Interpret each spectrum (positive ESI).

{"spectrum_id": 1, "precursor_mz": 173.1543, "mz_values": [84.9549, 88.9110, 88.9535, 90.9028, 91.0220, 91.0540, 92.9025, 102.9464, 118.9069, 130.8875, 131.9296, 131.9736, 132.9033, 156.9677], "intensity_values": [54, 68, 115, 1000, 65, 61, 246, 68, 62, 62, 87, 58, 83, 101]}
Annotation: Likely formula C10H20O2 ([M+H]+, ion C10H21O2+). Some main peaks are unassigned, so the spectrum may be mixed. It comes off at 5.9 min.

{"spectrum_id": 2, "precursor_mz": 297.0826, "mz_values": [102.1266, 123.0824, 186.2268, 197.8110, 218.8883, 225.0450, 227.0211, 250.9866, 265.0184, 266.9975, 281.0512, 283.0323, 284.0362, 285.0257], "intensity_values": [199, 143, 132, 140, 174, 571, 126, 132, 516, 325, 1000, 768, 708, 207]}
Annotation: Likely siloxane background ion. A better scan would help confirm this. Confidence 0.93. It comes off at 6.5 min.

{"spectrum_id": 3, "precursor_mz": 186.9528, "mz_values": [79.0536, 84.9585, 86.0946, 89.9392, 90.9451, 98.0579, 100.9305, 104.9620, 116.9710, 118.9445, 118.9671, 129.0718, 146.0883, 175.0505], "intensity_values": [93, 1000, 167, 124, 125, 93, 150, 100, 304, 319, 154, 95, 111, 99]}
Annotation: No confident formula. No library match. It comes off at 3.9 min.

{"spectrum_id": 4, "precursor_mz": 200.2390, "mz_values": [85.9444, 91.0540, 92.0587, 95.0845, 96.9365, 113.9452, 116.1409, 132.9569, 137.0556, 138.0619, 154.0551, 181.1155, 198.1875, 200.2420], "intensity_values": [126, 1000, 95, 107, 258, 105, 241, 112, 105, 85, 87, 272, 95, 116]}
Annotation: No confident formula. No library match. It comes off at 7.0 min.

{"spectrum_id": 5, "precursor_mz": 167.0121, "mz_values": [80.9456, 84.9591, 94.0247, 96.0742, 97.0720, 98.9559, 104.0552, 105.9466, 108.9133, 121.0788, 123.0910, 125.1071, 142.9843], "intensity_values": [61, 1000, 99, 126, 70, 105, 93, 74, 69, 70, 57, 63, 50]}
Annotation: Likely inorganic or metal-containing ion. A better scan would help confirm this. Confidence 0.68. It comes off at 1.3 min.

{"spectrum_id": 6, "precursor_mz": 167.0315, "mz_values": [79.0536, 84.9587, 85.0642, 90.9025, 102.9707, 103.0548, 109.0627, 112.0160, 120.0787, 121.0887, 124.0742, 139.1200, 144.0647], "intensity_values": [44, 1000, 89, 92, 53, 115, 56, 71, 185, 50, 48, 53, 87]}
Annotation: Likely inorganic or metal-containing ion. Confidence 0.80. It comes off at 4.6 min.

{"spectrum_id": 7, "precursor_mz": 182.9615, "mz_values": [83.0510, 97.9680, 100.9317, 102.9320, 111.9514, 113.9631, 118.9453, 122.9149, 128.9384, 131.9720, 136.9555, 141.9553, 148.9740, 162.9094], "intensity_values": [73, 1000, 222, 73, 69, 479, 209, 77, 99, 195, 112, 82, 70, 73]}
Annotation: Likely inorganic or metal-containing ion. Confidence 0.80. It comes off at 1.9 min.

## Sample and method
Acquired on: maXis
Study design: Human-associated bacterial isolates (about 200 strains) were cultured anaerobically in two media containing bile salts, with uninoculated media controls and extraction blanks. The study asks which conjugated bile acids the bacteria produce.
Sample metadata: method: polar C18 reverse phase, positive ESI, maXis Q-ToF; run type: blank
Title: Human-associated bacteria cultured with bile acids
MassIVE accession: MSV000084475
